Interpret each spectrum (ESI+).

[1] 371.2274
87.043(6) <C4H7O2+>;89.061(100) <C4H9O2+>;90.064(4);107.072(5);131.073(2);133.085(79) <C6H13O3+>;134.088(8);177.111(14) <C8H17O4+>;243.092(2)
Interpretation: Tentatively Octaethylene glycol, OCCOCCOCCOCCOCCOCCOCCOCCO (C16H34O9, [M+H]+). Another ion of the same compound would help confirm this. Observed at 3.3 min.

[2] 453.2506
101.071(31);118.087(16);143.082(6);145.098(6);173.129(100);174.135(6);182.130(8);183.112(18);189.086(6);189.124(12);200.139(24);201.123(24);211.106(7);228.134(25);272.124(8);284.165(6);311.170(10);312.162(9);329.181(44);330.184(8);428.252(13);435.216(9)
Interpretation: By mass alone: 174.135 C6H16N5O+, 173.129 C8H17N2O2+, 143.082 C6H11N2O2+, 118.087 C5H12NO2+, 101.071 C4H9N2O+. Observed at 3.4 min.

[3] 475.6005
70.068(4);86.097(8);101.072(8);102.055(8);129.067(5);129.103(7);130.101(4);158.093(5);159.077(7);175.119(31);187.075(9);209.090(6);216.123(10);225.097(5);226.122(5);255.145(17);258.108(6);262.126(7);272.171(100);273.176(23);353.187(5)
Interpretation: By mass alone: 159.077 C6H11N2O3+, 158.093 C6H12N3O2+, 129.103 C6H13N2O+, 102.055 C4H8NO2+, 86.097 C5H12N+. Observed at 3.5 min.

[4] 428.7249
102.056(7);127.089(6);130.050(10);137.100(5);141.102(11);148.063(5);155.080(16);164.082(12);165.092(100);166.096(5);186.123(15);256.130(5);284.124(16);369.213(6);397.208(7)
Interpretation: By mass alone: 165.092 C10H13O2+, 130.050 C5H8NO3+. Observed at 3.6 min.

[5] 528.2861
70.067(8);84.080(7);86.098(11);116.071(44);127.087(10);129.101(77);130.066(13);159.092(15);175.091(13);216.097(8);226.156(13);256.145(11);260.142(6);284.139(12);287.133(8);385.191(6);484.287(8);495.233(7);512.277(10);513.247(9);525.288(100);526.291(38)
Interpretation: By mass alone: 159.092 C10H11N2+, 130.066 C9H8N+, 127.087 C6H11N2O+, 116.071 C5H10NO2+. Often a marker: 159.092 (tryptophan immonium); isomers are possible. Observed at 3.7 min.

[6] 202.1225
103.054(35) <C8H7+ (loss of C5H9NO)>;130.064(5);131.049(47) <C9H7O+ (loss of C4H9N)>;144.082(4);145.089(13) <C10H11N+•>;146.096(11) <C10H12N+ (loss of C3H4O)>;159.068(6);161.082(28);173.082(5);174.091(100) <C11H12NO+ (loss of C2H4)>;175.093(6);189.079(60);190.082(4);202.123(19) <C13H16NO+ precursor>
Interpretation: Best ion formula, uncertain: C13H16NO+. Observed at 3.8 min.
Chance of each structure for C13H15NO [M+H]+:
- 15% 6-ethoxy-2,4-dimethylquinoline, CCOc1ccc2nc(C)cc(C)c2c1
- 85% something else

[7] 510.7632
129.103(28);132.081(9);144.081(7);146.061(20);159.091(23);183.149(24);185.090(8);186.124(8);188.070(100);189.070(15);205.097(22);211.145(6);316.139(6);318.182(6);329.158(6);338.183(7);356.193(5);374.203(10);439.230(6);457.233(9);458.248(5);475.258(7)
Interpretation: By mass alone: 144.081 C10H10N+, 132.081 C9H10N+, 129.103 C6H13N2O+. Observed at 4.1 min.

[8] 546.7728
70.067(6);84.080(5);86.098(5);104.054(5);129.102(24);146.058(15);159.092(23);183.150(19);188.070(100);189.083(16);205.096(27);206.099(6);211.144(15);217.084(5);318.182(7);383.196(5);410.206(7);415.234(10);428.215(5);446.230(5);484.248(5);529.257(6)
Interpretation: By mass alone: 159.092 C10H11N2+, 84.080 C5H10N+. Often a marker: 159.092 (tryptophan immonium); isomers are possible. Observed at 4.1 min.

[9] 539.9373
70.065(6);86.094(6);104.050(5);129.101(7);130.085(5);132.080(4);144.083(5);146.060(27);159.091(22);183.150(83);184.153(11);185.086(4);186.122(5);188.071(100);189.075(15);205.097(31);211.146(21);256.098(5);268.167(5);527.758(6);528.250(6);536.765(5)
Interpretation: By mass alone: 159.091 C10H11N2+, 104.050 C7H6N+, 70.065 C4H8N+. Often a marker: 159.091 (tryptophan immonium); isomers are possible. Observed at 4.2 min.

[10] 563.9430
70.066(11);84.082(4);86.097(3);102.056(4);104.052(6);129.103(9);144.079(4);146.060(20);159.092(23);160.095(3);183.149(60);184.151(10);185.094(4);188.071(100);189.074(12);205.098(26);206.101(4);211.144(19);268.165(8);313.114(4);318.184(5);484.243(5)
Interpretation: By mass alone: 159.092 C10H11N2+, 129.103 C6H13N2O+. Often a marker: 159.092 (tryptophan immonium); isomers are possible. Observed at 4.2 min.

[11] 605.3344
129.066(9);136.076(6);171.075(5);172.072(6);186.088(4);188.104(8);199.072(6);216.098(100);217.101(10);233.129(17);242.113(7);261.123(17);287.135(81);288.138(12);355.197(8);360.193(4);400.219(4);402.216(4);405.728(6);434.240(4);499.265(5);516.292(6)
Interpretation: By mass alone: 136.076 C8H10NO+, 129.066 C5H9N2O2+. Observed at 4.2 min.

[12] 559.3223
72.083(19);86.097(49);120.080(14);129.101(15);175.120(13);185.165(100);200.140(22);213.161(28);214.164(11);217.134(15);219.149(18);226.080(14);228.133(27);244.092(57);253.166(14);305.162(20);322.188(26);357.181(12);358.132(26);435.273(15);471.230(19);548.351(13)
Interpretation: By mass alone: 120.080 C8H10N+, 86.097 C5H12N+. Often a marker: 86.097 (leucine or isoleucine immonium); isomers are possible. Observed at 4.3 min.

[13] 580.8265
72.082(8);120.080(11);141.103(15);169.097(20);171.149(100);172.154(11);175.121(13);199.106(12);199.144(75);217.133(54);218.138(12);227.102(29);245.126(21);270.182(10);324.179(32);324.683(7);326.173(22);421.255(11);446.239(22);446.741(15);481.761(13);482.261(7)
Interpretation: By mass alone: 171.149 C9H19N2O+, 169.097 C8H13N2O2+. Observed at 4.4 min.

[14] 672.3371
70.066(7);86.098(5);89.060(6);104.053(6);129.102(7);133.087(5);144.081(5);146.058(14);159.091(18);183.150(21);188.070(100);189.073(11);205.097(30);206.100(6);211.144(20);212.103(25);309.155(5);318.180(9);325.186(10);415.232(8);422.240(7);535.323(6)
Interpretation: By mass alone: 159.091 C10H11N2+, 144.081 C10H10N+, 133.087 C6H13O3+, 129.102 C6H13N2O+, 89.060 C4H9O2+, 70.066 C4H8N+. Often a marker: 159.091 (tryptophan immonium); isomers are possible. Observed at 4.4 min.

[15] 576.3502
70.067(15);72.081(5) <C4H10N+>;84.082(5) <C5H10N+>;86.098(26);129.103(8) <C6H13N2O+>;136.074(5);138.054(7);155.081(17) <C7H11N2O2+>;183.149(5) <C10H19N2O+>;185.165(60) <C10H21N2O+>;186.169(7);213.158(18);226.155(7) <C11H20N3O2+>;229.154(100) <C11H21N2O3+>;230.157(11);233.131(5);261.120(10) <C9H17N4O5+>;393.230(8);410.254(11);441.766(8);467.268(5);550.338(5)
Interpretation: Best ion formula, uncertain: C28H46N7O6+. The call may need more than this one scan. Observed at 4.4 min.

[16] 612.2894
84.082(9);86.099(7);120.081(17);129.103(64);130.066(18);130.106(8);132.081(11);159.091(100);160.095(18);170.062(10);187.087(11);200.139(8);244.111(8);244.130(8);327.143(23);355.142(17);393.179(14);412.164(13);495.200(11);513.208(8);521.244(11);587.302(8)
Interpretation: By mass alone: 159.091 C10H11N2+, 132.081 C9H10N+, 120.081 C8H10N+. Often a marker: 159.091 (tryptophan immonium), 120.081 (phenylalanine immonium); isomers are possible. Observed at 4.5 min.

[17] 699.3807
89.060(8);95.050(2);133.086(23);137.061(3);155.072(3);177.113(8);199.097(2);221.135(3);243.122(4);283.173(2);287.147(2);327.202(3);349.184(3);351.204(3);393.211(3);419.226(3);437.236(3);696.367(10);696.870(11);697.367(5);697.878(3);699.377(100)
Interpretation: By mass alone: 89.060 C4H9O2+. Often a marker: 89.060 (polyethylene glycol unit); isomers are possible. Observed at 4.5 min.

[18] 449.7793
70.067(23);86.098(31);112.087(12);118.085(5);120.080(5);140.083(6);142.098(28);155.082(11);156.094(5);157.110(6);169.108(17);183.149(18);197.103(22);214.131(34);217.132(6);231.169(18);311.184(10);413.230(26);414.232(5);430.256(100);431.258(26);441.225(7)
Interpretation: By mass alone: 169.108 C7H13N4O+, 142.098 C6H12N3O+, 120.080 C8H10N+. Observed at 4.5 min.

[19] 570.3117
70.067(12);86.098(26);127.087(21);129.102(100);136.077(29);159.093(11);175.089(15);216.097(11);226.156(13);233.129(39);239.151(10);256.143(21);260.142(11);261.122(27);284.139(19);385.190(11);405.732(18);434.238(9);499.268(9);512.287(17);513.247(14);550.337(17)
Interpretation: By mass alone: 129.102 C6H13N2O+, 127.087 C6H11N2O+. Observed at 4.5 min.

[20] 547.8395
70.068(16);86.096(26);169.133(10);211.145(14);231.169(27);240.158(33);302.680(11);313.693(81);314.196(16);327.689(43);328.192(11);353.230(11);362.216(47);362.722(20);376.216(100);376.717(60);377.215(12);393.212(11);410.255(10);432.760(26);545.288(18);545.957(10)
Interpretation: By mass alone: 86.096 C5H12N+. Often a marker: 86.096 (leucine or isoleucine immonium); isomers are possible. Observed at 4.6 min.

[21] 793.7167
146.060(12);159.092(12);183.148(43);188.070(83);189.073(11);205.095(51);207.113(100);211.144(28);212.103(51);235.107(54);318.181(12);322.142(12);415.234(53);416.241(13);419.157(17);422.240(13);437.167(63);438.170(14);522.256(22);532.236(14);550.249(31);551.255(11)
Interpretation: By mass alone: 159.092 C10H11N2+. Observed at 4.6 min.

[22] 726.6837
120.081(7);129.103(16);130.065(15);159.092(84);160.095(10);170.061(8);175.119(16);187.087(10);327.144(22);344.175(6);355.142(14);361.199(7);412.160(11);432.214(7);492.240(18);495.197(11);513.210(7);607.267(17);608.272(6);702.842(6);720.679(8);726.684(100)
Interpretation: By mass alone: 159.092 C10H11N2+, 130.065 C9H8N+, 129.103 C6H13N2O+, 120.081 C8H10N+. Often a marker: 159.092 (tryptophan immonium), 130.065 (indole methylene); isomers are possible. Observed at 4.7 min.

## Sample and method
Source given for the study: food metagenome
Instrument: maXis
Run details: material: Infant_formula_NFS; extract: ethanol; method: C18 RP-UHPLC, positive mode, maXis Impact
Data set: GFOP - Food - Plate8 normalLQ
